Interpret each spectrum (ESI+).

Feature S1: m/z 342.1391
strong (>30%): 162.076 [C6H12NO4+] 288.108 [C12H18NO7+ (loss of 3 H2O)] 306.118
medium (5-30%): 84.045 [C4H6NO+] 85.029 [C4H5O2+] 97.029 [C5H5O2+] 126.055 [C6H8NO2+] 127.039 [C6H7O3+] 144.066 [C6H10NO3+] 156.065 [C7H10NO3+] 174.076 [C7H12NO4+] 240.086 [C11H14NO5+] 324.129 342.141 [precursor]
-> C12H24NO10+; most likely C12H23NO10 as [M+H]+. No structure assigned. Estimated probability 0.98. Elutes at 0.2 min.

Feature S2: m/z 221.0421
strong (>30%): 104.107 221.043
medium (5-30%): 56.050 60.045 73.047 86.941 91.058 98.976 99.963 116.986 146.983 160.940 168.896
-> Ion formula C6H14KO6+; adduct and structure open. Another ion of the same compound would help confirm this. Elutes at 0.3 min.

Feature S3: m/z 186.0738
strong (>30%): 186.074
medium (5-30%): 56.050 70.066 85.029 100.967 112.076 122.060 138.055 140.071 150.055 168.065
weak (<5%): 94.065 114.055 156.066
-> Small ions: 114.055 C5H8NO2+, 70.066 C4H8N+, 56.050 C3H6N+. Possible markers: 70.066 (proline immonium). Elutes at 0.3 min.

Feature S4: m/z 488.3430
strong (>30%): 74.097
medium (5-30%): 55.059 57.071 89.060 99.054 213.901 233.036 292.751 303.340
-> Small ions: 89.060 C4H9O2+, 74.097 C4H12N+, 57.071 C4H9+. Elutes at 1.7 min.

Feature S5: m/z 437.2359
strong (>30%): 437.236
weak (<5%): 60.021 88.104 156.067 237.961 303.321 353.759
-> Ion formula C18H38NaO10+; adduct and structure open. Another ion of the same compound would help confirm this. Elutes at 1.8 min.

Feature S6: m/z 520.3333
strong (>30%): 89.060 [C4H9O2+] 133.086 [C6H13O3+] 218.067 [C8H12NO6+]
medium (5-30%): 218.040 303.337 410.841 516.182
-> Ion formula probably C22H50NO12+. Class: Organooxygen compounds. Estimated probability 0.81. Elutes at 2.2 min.

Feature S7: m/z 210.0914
strong (>30%): 165.069 [C13H9+ (loss of CH3NO)] 182.097 [C13H12N+ (loss of CO)] 210.091 [precursor]
medium (5-30%): 115.054 [C9H7+ (loss of C5H5NO)] 144.961 167.073 [C12H9N+•] 180.081 [C13H10N+ (loss of CH2O)] 182.113
weak (<5%): 54.048 116.967 192.079
-> C14H12NO+; most likely C14H11NO as [M+H]+. No structure assigned. This scan alone may not settle the call. Estimated probability 0.83. Elutes at 3.3 min.

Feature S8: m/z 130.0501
strong (>30%): 84.045 [C4H6NO+ (loss of CH2O2)]
medium (5-30%): 97.008 130.050 [precursor]
weak (<5%): 56.050 110.113 120.024
-> C5H8NO3+; most likely C5H7NO3 as [M+H]+. No structure assigned. Class: Carboxylic acids and derivatives. Estimated probability 0.78. Elutes at 3.9 min.
Structure candidates for C5H7NO3 [M+H]+, most likely first: Pyroglutamic acid, O=C1CCC(C(=O)O)N1 27%; 5-hydroxy-2,3-dihydro-1H-pyrrole-2-carboxylic acid, O=C(O)C1CC=C(O)N1 4%; something else 69%

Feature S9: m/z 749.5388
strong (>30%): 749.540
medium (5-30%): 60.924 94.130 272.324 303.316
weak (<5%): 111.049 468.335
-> Ion formula C38H78NaO12+; adduct and structure open. Another ion of the same compound would help confirm this. Elutes at 6.3 min.

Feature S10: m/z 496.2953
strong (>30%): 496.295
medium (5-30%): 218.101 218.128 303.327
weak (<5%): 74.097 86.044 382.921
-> Ion formula probably C28H44NNaO3P+. Another ion of the same compound would help confirm this. Elutes at 6.3 min.

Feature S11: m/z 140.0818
strong (>30%): 98.072 [C4H8N3+ (loss of C2H2O)] 122.072 [C6H8N3+ (loss of H2O)]
medium (5-30%): 56.050 [C3H6N+ (loss of C3H4N2O)] 57.046 [C2H5N2+ (loss of C4H5NO)] 57.935 58.030 [C2H4NO+ (loss of C4H6N2)] 71.061 [C3H7N2+ (loss of C3H3NO)] 95.060 [C5H7N2+ (loss of CH3NO)] 97.076 [C5H9N2+ (loss of HNCO)] 99.056 [C4H7N2O+ (loss of C2H3N)] 116.972 123.092 140.081 [precursor]
-> C6H10N3O+; most likely C6H9N3O as [M+H]+. No structure assigned. Estimated probability 0.84. Elutes at 7.5 min.

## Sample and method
Listed for the study as a whole: Botrytis cinerea, Bacillus subtilis
Acquired on: Q Exactive HF
Method: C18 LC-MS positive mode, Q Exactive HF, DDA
Title: Botrytis-Bacillus - Interaction
Keywords: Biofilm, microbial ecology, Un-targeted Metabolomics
